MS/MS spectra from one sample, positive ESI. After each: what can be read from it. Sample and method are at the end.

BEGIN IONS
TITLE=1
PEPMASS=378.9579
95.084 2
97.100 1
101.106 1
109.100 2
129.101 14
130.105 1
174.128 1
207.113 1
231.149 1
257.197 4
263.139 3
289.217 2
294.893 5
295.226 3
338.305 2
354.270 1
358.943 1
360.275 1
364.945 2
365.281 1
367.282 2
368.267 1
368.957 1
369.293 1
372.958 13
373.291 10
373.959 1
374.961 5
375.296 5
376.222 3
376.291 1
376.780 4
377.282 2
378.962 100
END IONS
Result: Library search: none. No formula scored well. Small ions: 101.106 C5H13N2+, 97.100 C7H13+. tR 6.3 min.

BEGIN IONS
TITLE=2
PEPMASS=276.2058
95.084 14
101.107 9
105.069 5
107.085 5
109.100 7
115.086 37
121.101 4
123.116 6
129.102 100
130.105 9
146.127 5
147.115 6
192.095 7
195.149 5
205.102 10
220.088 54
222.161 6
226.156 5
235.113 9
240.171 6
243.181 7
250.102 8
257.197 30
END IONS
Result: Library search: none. No formula scored well. Small ions: 115.086 C5H11N2O+, 101.107 C5H13N2+. tR 6.3 min.

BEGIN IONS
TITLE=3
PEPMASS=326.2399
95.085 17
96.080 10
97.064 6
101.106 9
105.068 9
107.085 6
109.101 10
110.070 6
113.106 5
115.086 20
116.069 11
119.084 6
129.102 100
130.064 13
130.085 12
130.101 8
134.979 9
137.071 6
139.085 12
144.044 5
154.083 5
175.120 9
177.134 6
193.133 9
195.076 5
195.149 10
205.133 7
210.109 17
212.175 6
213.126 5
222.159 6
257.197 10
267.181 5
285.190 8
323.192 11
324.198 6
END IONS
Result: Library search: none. Ranked ion formulas (unconfirmed): C17H32N3O3+, score 0.17. Small ions: 116.069 C5H10NO2+, 115.086 C5H11N2O+, 113.106 C6H13N2+, 109.101 C8H13+, 101.106 C5H13N2+. tR 6.4 min.

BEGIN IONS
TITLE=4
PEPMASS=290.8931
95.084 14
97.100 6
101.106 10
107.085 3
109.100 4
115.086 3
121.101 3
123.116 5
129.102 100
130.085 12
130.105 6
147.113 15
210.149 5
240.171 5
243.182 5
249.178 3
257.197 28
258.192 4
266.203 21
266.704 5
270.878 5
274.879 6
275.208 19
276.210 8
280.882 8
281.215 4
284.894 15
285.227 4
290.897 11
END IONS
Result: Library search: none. No formula scored well. tR 6.7 min.

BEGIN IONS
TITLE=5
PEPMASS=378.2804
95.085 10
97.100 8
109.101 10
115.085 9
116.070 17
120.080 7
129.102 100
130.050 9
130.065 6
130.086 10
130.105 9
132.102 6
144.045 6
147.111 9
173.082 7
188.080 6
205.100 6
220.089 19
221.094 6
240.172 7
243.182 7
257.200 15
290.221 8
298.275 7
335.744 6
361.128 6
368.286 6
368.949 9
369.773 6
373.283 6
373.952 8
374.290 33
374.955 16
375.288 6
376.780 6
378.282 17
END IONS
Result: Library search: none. No formula scored well. Small ions: 116.070 C5H10NO2+, 115.085 C5H11N2O+, 97.100 C7H13+. tR 6.2 min.

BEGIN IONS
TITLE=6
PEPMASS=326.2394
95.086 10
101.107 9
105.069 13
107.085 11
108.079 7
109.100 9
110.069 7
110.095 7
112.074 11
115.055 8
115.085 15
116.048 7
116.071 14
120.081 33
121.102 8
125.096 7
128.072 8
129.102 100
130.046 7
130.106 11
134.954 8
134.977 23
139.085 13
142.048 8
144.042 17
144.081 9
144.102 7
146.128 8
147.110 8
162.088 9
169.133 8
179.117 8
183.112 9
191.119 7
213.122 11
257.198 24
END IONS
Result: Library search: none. Ranked ion formulas (unconfirmed): C17H32N3O3+, score 0.09. Small ions: 146.128 C6H16N3O+, 121.102 C9H13+, 116.071 C5H10NO2+, 115.085 C5H11N2O+, 101.107 C5H13N2+, 95.086 C7H11+. tR 6.1 min.

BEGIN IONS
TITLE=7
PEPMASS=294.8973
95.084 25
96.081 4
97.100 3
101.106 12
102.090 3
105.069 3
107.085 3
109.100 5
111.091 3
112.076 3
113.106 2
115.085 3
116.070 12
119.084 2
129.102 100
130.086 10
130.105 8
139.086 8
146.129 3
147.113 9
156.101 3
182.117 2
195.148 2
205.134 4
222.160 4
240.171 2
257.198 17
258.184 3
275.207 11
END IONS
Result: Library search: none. No formula scored well. tR 6.5 min.

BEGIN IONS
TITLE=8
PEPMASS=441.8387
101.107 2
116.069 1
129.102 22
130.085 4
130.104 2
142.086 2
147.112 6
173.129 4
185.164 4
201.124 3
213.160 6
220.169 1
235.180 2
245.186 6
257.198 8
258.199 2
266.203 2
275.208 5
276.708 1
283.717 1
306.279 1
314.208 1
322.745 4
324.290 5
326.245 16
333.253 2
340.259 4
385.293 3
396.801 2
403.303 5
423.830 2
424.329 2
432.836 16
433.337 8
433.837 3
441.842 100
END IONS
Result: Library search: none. No formula scored well. Small ions: 116.069 C5H10NO2+, 101.107 C5H13N2+. tR 6.5 min.

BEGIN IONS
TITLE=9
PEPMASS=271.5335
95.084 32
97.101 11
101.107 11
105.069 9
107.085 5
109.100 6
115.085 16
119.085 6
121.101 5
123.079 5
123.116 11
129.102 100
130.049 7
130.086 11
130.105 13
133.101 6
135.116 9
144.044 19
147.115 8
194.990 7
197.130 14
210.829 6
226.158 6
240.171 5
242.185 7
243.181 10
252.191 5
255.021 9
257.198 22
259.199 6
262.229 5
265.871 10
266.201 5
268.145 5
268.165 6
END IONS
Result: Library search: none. No formula scored well. tR 6.6 min.

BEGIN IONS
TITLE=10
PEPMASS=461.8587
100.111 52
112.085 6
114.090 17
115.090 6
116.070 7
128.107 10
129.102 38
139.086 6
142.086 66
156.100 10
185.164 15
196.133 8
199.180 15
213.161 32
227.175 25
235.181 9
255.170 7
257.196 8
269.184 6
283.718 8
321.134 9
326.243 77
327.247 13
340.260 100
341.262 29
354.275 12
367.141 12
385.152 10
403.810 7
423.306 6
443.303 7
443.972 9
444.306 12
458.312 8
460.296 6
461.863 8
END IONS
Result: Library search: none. No formula scored well. Small ions: 116.070 C5H10NO2+, 100.111 C6H14N+. tR 6.8 min.

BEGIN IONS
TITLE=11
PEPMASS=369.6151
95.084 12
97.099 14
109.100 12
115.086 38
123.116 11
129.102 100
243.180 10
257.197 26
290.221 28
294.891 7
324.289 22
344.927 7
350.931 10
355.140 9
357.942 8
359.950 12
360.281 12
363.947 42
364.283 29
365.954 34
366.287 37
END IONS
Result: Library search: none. No formula scored well. Small ions: 115.086 C5H11N2O+, 97.099 C7H13+. tR 6.2 min.

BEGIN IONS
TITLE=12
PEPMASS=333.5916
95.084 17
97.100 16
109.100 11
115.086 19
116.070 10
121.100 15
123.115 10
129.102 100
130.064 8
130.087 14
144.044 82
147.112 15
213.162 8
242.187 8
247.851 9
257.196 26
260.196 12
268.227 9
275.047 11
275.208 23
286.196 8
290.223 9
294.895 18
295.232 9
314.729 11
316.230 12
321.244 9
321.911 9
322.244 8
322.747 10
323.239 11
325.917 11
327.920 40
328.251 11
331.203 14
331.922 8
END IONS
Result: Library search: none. No formula scored well. Small ions: 116.070 C5H10NO2+, 115.086 C5H11N2O+, 97.100 C7H13+. tR 6.5 min.

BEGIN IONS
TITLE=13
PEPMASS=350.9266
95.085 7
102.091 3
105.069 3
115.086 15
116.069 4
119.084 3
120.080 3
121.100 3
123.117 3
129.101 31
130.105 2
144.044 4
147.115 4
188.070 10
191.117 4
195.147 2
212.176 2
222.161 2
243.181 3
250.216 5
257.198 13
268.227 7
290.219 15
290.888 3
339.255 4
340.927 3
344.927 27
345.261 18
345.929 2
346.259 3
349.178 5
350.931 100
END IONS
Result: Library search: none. No formula scored well. Small ions: 123.117 C9H15+, 116.069 C5H10NO2+, 115.086 C5H11N2O+. tR 6.0 min.

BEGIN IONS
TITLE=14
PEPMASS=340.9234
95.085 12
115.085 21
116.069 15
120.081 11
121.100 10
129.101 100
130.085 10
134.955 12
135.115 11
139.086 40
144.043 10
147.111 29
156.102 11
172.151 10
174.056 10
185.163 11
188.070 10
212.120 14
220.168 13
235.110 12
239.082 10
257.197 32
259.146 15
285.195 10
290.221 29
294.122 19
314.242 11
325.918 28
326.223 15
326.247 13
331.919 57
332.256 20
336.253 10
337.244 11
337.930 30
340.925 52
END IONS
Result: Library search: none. No formula scored well. Small ions: 116.069 C5H10NO2+, 115.085 C5H11N2O+. tR 6.1 min.

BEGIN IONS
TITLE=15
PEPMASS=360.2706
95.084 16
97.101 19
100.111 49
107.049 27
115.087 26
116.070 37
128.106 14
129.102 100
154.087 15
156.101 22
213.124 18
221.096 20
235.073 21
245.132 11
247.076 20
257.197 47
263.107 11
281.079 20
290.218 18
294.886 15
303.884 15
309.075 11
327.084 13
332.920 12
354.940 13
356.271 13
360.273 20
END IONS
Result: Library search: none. No formula scored well. Small ions: 116.070 C5H10NO2+, 115.087 C5H11N2O+, 100.111 C6H14N+, 97.101 C7H13+. tR 6.0 min.

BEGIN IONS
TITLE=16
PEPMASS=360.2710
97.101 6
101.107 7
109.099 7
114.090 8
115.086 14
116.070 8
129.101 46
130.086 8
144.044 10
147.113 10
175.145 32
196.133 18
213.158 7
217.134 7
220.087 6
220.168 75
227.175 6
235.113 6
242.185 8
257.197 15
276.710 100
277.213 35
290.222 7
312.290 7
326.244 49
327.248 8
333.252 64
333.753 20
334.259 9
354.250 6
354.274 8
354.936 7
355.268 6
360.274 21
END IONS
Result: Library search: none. No formula scored well. Small ions: 116.070 C5H10NO2+, 115.086 C5H11N2O+, 101.107 C5H13N2+, 97.101 C7H13+. tR 6.4 min.

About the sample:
Source: Photorhabdus or Xenorhabdus
Instrument: impact
Preparation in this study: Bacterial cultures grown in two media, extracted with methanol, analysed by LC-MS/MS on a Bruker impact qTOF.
Extract: methanol
Method: Bruker impact qTOF LC-MS/MS
Material: bacterial culture extract
Study: PhotoXeno Thai screen
